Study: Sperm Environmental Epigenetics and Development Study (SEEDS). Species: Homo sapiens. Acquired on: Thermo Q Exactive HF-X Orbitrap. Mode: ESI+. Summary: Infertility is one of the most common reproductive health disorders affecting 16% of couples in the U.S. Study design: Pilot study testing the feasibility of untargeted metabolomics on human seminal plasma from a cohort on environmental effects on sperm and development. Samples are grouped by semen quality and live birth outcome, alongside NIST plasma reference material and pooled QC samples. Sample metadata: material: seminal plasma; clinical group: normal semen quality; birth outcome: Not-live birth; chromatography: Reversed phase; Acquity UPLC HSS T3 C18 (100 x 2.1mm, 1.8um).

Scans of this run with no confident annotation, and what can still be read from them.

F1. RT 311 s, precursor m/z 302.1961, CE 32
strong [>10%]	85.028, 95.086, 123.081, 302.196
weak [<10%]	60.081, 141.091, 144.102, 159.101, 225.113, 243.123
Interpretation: Tentatively the lipid CAR 8:1;O (C15H27NO5, [M+H]+). The spectrum may be mixed.
Peaks: m/z 60.081 C3H10N+; m/z 85.028 C4H5O2+; m/z 95.086 C7H11+; m/z 123.081 C8H11O+; m/z 141.091 C8H13O2+; m/z 144.102 C7H14NO2+; m/z 159.101 C8H15O3+; m/z 243.123 C12H19O5+ loss of C3H9N; m/z 302.196 precursor

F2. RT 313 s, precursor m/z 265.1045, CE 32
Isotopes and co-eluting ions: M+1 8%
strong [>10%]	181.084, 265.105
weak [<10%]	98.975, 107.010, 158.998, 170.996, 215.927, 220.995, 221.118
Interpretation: Ion formula probably C12H18NaO5+. Possibly formed in the source.
Peaks: m/z 107.010 C4H4NaO2+; m/z 181.084 C8H14NaO3+ loss of C4H4O2; m/z 265.105 precursor

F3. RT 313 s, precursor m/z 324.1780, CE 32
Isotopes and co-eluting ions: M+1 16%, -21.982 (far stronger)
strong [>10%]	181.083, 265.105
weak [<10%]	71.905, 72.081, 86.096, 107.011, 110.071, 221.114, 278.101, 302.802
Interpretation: Probably CAR 8:1;O, C15H27NO5, as [M+Na]+.
Peaks: m/z 72.081 C4H10N+; m/z 107.011 C4H4NaO2+; m/z 181.083 C8H14NaO3+; m/z 221.114 C11H18NaO3+; m/z 265.105 C12H18NaO5+ loss of C3H9N

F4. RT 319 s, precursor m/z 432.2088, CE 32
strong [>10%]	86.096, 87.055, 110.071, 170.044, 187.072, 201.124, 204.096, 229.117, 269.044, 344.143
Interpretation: By mass alone: 110.071 C5H8N3+, 87.055 C3H7N2O+, 86.096 C5H12N+. Often a marker: 110.071 (histidine immonium), 86.096 (leucine or isoleucine immonium); isomers are possible. No formula scored well. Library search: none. The spectrum may be mixed.

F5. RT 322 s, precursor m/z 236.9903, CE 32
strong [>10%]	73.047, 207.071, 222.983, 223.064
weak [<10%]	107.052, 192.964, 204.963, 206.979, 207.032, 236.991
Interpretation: Reads as siloxane background ion. The spectrum may be mixed.

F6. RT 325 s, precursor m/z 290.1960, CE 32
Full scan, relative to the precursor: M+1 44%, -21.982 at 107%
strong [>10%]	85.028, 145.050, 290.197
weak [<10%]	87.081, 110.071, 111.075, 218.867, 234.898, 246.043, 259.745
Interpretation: By mass alone: 145.050 C6H9O4+, 110.071 C5H8N3+, 87.081 C5H11O+, 85.028 C4H5O2+. Often a marker: 110.071 (histidine immonium); isomers are possible. No formula scored well. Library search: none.

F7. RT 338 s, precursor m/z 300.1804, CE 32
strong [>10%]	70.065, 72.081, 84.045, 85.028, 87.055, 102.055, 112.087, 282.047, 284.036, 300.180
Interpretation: The ion is C15H26NO5+. A better scan would help confirm this.
Peaks: m/z 70.065 C4H8N+; m/z 72.081 C4H10N+; m/z 84.045 C4H6NO+; m/z 85.028 C4H5O2+; m/z 102.055 C4H8NO2+; m/z 300.180 precursor

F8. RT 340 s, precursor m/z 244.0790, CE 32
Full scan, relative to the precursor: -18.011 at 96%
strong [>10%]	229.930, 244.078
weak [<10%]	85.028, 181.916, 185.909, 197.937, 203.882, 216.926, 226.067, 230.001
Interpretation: The ion is C8H15NNaO6+. A better scan would help confirm this.
